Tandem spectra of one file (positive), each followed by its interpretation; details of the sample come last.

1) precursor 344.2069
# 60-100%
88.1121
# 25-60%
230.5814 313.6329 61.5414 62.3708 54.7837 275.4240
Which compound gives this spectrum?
Best ion formula, uncertain: C17H30NO6+. Another ion of the same compound would help confirm this. Much of the strong signal is not assigned to this ion. The spectrum may be mixed. tR 204 s. CE 30.

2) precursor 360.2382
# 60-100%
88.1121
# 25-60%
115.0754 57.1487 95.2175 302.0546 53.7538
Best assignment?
Main product ions: 115.0754 C6H11O2+, 88.1121 C5H14N+. Best ion formula, uncertain: C18H34NO6+. Much of the strong signal is not assigned to this ion. The spectrum may be mixed. tR 204 s. CE 30.

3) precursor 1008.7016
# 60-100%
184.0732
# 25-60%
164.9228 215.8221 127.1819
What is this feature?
Best ion formula, uncertain: C48H104N3O14P2+. Another ion of the same compound would help confirm this. Much of the strong signal is not assigned to this ion. tR 201 s. CE 30.

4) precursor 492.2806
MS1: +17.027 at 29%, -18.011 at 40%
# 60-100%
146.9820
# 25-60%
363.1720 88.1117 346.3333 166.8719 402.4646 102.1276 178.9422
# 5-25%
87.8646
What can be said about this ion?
Low-mass fragments fit 102.1276 C6H16N+, 88.1117 C5H14N+. No formula scored well. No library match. tR 200 s. CE 30.

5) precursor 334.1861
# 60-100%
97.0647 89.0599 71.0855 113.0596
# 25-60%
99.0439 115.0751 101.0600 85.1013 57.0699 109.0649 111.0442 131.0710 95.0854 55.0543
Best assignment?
Likely formula C15H24O7 ([M+NH4]+, ion C15H28NO7+). Confidence 0.78. The spectrum may be mixed. tR 203 s. CE 30.
Ranked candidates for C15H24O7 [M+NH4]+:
- COC1CC2(OC)C3CC4(OC)OC2(C(C)O1)C(C)(O3)C4O (0.07)
- CCC(=O)OC1C(C2COC(C)(C)O2)OC2OC(C)(C)OC21 (0.03)
- something else (0.90)

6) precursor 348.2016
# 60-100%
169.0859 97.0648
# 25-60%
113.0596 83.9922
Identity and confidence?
Best ion formula, uncertain: C16H30NO7+. Another ion of the same compound would help confirm this. Confidence 0.69. The spectrum may be mixed. tR 200 s. CE 30.

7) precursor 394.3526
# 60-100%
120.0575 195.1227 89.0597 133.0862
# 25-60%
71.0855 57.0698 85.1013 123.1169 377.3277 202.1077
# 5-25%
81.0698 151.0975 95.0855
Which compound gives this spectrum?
Best ion formula, uncertain: C21H48NO5+. Class: Organooxygen compounds. Confidence 0.77. The spectrum may be mixed. tR 200 s. CE 30.

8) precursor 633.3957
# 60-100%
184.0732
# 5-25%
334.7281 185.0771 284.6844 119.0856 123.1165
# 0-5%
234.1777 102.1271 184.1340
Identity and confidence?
Composition C32H59NO9P+; not identified further. Class: Glycerophospholipids. What was isolated is the M+1 isotope of that ion. Confidence 0.91. The spectrum may be mixed. tR 204 s. CE 30.

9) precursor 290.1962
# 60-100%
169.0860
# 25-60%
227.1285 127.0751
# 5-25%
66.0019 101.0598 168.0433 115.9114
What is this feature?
Likely formula C14H24O5 ([M+NH4]+, ion C14H28NO5+). Much of the strong signal is not assigned to this ion. The spectrum may be mixed. tR 203 s. CE 30.

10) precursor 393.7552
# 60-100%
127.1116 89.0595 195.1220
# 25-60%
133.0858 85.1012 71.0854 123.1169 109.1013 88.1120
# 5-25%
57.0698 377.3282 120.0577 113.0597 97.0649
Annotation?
Low-mass fragments fit 133.0858 C6H13O3+, 127.1116 C8H15O+, 89.0595 C4H9O2+, 85.1012 C6H13+, 71.0854 C5H11+. No formula scored well. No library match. The spectrum may be mixed. tR 204 s. CE 30.

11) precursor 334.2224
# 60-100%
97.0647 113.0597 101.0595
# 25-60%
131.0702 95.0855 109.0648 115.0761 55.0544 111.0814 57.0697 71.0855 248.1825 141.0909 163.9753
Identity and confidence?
Fragments: 113.0597 C6H9O2+, 101.0595 C5H9O2+, 97.0647 C6H9O+. Likely formula C16H28O6 ([M+NH4]+, ion C16H32NO6+). Confidence 0.73. The spectrum may be mixed. tR 203 s. CE 30.

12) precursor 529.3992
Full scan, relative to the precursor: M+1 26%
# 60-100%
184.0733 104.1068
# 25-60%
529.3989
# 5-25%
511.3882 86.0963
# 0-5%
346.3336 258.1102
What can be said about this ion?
Losses from the precursor: H2O to 511.3882. Low-mass fragments fit 104.1068 C5H14NO+, 86.0963 C5H12N+. Candidate ion formulas, none certain: C32H53N2O4+, score 0.85. Top candidate: [M+H]+ of C32H52N2O4. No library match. tR 202 s. CE 30.

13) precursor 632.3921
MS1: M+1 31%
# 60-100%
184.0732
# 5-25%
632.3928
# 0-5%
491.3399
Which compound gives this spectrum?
Composition C32H59NO9P+; not identified further. Class: Glycerophospholipids. This scan alone may not settle the call. Confidence 0.91. tR 202 s. CE 30.

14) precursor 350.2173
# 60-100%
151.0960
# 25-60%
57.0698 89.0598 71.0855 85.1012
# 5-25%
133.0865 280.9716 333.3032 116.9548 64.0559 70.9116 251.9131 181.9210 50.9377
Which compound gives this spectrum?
Assigned ions: 151.0960 C6H15O4+, 57.0698 C4H9+. Best ion formula, uncertain: C16H32NO7+. Confidence 0.62. The spectrum may be mixed. tR 204 s. CE 30.

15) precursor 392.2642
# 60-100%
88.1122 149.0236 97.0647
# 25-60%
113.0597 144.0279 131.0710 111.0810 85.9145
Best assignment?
Best ion formula, uncertain: C19H38NO7+. Confidence 0.61. The spectrum may be mixed. tR 202 s. CE 30.

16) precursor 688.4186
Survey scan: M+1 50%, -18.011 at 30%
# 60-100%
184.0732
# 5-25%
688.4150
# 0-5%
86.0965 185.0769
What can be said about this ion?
Likely the lipid PS 29:3 (C35H62NO10P, [M+H]+). This scan alone may not settle the call. Confidence 0.81. tR 203 s. CE 30.

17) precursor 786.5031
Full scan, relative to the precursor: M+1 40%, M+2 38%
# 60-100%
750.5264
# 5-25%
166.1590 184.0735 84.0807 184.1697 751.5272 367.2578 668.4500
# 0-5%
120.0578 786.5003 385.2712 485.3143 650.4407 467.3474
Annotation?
Losses from the precursor: HCl to 750.5264. Low-mass fragments fit 166.1590 C11H20N+, 84.0807 C5H10N+. No formula scored well. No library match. tR 201 s. CE 30.

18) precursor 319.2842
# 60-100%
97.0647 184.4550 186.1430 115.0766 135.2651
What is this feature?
Best ion formula, uncertain: C18H39O4+. This scan alone may not settle the call. Much of the strong signal is not assigned to this ion. tR 200 s. CE 30.

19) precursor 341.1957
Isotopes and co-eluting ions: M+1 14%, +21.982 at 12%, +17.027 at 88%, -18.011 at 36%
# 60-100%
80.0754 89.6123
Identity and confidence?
Best ion formula, uncertain: C18H29O6+. Another ion of the same compound would help confirm this. Much of the strong signal is not assigned to this ion. tR 204 s. CE 30.

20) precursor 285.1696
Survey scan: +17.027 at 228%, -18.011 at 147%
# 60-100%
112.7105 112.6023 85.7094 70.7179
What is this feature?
Best ion formula, uncertain: C15H25O5+. This scan alone may not settle the call. Much of the strong signal is not assigned to this ion. tR 201 s. CE 30.

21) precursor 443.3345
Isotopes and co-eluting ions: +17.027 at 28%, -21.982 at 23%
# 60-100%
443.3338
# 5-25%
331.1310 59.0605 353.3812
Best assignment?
Composition C23H48NaO6+; not identified further. Another ion of the same compound would help confirm this. tR 201 s. CE 30.

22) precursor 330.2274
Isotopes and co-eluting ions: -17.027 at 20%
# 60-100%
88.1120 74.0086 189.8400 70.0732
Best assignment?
Best ion formula, uncertain: C17H32NO5+. Much of the strong signal is not assigned to this ion. tR 199 s. CE 30.

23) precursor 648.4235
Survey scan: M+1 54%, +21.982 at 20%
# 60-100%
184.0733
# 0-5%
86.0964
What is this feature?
Best ion formula, uncertain: C33H63NO9P+. tR 204 s. CE 30.

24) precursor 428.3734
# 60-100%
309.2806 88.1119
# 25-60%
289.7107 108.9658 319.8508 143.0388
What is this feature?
Composition C25H50NO4+; not identified further. This scan alone may not settle the call. The spectrum may be mixed. tR 203 s. CE 30.

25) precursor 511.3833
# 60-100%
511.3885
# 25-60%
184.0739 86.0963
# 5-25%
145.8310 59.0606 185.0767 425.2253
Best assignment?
Low-mass fragments fit 86.0963 C5H12N+, 59.0606 C2H7N2+. No formula scored well. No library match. tR 201 s. CE 30.

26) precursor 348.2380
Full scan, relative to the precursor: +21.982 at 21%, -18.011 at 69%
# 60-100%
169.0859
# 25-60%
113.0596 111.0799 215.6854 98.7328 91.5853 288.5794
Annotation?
Composition C17H34NO6+; not identified further. Confidence 0.93. tR 201 s. CE 30.

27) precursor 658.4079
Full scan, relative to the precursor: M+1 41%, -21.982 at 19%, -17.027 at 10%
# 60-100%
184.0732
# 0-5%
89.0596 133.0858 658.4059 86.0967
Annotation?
Tentatively the lipid PS O-28:4 (C34H60NO9P, [M+H]+). Confidence 0.57. tR 204 s. CE 30.

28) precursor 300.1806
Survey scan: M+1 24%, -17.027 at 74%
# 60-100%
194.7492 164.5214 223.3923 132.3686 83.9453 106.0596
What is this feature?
Best ion formula, uncertain: C15H26NO5+. This scan alone may not settle the call. Much of the strong signal is not assigned to this ion. tR 204 s. CE 30.

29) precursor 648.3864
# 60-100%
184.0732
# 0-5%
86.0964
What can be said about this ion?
Best ion formula, uncertain: C32H59NO10P+. Class: Glycerophospholipids. This scan alone may not settle the call. Confidence 0.89. The spectrum may be mixed. tR 202 s. CE 30.

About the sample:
Sample origin: Caenorhabditis elegans
Acquired on: Thermo Orbitrap ID-X Tribrid
Study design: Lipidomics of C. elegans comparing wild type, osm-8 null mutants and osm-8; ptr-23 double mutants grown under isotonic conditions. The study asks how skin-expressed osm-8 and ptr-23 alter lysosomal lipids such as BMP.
Medium: NGM plates with OP50, 51 mM NaCl
Time: day 1 adult
Method: positive mode lipidomics, C18
Genotype: osm-8(dr170) mutant
Material: whole worms (day 1 adults)
Data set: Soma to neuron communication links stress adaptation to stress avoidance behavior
